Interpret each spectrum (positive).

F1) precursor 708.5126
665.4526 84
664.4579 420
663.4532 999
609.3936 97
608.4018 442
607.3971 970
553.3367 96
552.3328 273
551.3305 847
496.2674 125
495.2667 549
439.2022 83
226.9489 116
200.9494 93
Formula candidates: C37H75NO9P+ 0.22. Mass differences fit C2H7N to 663.4532. Observed at 11.3 min.

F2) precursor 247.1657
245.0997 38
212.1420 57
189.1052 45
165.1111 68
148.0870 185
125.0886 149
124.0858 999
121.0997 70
Ion formula probably C12H19N6+. Observed at 8.2 min.
Peaks: 165.1111 C8H13N4+; 148.0870 C8H10N3+; 124.0858 C6H10N3+

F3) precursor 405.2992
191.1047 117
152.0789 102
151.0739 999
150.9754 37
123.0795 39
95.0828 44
Likely 11'-Carboxy-gamma-chromanol, Cc1c(O)cc2c(c1C)OC(C)(CCCC(C)CCCC(C)CCC(=O)O)CC2 or a close isomer (C25H40O4, [M+H]+). Class: Prenol lipids. Observed at 7.6 min.
Peaks: 191.1047 C12H15O2+; 151.0739 C9H11O2+
Structure candidates for C25H40O4 [M+H]+, most likely first: 0.70 11'-Carboxy-gamma-chromanol, Cc1c(O)cc2c(c1C)OC(C)(CCCC(C)CCCC(C)CCC(=O)O)CC2; 0.30 something else

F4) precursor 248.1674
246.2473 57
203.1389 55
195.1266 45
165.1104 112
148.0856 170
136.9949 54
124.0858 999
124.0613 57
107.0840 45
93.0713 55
Ion formula probably C12H19N6+. The selected precursor is its M+1 isotope peak. Observed at 8.2 min.

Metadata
Source: Homo sapiens
Mass spectrometer: maXis
Preparation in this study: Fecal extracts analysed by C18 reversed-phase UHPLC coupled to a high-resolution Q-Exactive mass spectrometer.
Material: feces
Clinical group: Crohn's disease
Dataset: IBD Severity Part 2 Human Samples
